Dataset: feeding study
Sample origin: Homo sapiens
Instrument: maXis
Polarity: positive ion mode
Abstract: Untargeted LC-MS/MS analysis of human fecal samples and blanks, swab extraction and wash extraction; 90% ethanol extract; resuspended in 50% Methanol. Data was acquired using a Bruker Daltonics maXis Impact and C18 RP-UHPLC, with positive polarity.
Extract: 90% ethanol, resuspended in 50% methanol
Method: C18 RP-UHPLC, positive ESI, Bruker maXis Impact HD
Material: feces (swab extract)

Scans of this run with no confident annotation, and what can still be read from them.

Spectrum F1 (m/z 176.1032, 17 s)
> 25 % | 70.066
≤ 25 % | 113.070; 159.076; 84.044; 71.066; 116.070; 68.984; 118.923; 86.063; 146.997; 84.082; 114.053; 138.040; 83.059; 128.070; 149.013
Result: [M+H]+ of C6H13N3O3; best candidate, uncertain: Citrulline, NC(=O)NCCCC(N)C(=O)O. Likely class: Carboxylic acids and derivatives. (p = 0.61).
Possible structures for C6H13N3O3 [M+H]+ (probability): Citrulline, NC(=O)NCCCC(N)C(=O)O (0.61); none of these (0.39)
Assigned peaks: 159.076 C6H11N2O3+ loss of NH3; 116.070 C5H10NO2+ loss of CH4N2O; 113.070 C5H9N2O+ loss of CH5NO2; 84.044 C4H6NO+ loss of C2H8N2O2; 70.066 C4H8N+

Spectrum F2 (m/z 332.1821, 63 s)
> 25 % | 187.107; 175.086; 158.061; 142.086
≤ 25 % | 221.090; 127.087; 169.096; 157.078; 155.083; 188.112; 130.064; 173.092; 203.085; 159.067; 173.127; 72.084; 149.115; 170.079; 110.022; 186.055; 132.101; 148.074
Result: Tentative composition C14H26N3O6+. A better scan would help confirm this. (p = 0.71).
Assigned peaks: 187.107 C8H15N2O3+; 186.055 C11H8NO2+; 175.086 C10H11N2O+; 173.127 C8H17N2O2+; 173.092 C7H13N2O3+; 170.079 C3H12N3O5+; 169.096 C8H13N2O2+; 158.061 C10H8NO+; 155.083 C7H11N2O2+; 148.074 C9H10NO+; 142.086 C7H12NO2+; 132.101 C6H14NO2+; 130.064 C9H8N+; 127.087 C6H11N2O+; 110.022 C5H4NO2+

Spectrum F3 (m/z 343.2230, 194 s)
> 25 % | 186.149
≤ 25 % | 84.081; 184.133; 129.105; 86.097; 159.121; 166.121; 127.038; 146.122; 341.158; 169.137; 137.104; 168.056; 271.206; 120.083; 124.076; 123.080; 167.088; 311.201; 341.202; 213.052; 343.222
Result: Tentative composition C17H31N2O5+. (p = 0.66).
Assigned peaks: 343.222 C17H31N2O5+ (precursor); 186.149 C10H20NO2+; 184.133 C10H18NO2+; 166.121 C10H16NO+; 127.038 C6H7O3+; 124.076 C7H10NO+; 123.080 C8H11O+; 86.097 C5H12N+; 84.081 C5H10N+

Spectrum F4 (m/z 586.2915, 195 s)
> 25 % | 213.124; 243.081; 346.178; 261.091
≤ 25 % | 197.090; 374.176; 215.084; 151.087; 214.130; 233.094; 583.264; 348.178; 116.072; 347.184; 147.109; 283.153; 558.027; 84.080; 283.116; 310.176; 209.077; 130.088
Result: C26H44N5O8S+; most likely C26H43N5O8S as [M+H]+. No structure assigned. A better scan would help confirm this. (p = 0.83).
Assigned peaks: 213.124 C10H17N2O3+; 209.077 C6H13N2O6+; 151.087 C8H11N2O+; 130.088 C6H12NO2+; 116.072 C5H10NO2+; 84.080 C5H10N+

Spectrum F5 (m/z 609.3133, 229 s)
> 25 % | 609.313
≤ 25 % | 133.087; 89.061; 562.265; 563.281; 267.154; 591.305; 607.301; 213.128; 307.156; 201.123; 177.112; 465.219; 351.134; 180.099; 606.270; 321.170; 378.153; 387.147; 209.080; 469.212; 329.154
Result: C26H50NaO14+; most likely C26H50O14 as [M+Na]+. No structure assigned. This ion alone may not settle the call. (p = 0.76).
Assigned peaks: 609.313 C26H50NaO14+ (precursor); 591.305 C26H48NaO13+ loss of H2O; 465.219 C17H37O14+; 387.147 C14H27O12+; 307.156 C17H23O5+; 267.154 C13H24NaO4+; 213.128 C15H17O+; 177.112 C8H17O4+; 133.087 C6H13O3+; 89.061 C4H9O2+

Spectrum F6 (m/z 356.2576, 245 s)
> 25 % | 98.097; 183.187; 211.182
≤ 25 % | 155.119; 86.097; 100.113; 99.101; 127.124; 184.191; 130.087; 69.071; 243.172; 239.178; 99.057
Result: Tentative composition C18H34N3O4+. (p = 0.70).
Assigned peaks: 211.182 C12H23N2O+; 183.187 C11H23N2+; 155.119 C8H15N2O+; 130.087 C6H12NO2+; 127.124 C7H15N2+; 100.113 C6H14N+; 98.097 C6H12N+; 86.097 C5H12N+; 69.071 C5H9+

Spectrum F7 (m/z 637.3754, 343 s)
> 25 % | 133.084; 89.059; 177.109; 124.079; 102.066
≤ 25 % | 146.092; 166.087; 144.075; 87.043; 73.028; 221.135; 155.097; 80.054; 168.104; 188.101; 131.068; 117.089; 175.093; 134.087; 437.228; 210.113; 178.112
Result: Tentative composition C38H53O8+. This ion alone may not settle the call. Some main peaks are unassigned, so the spectrum may be mixed.

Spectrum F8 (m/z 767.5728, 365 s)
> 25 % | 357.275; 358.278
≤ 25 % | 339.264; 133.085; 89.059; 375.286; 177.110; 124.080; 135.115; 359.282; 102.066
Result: Tentative composition C48H77O7+. What was isolated is the M+2 isotope of that ion. (p = 0.68)
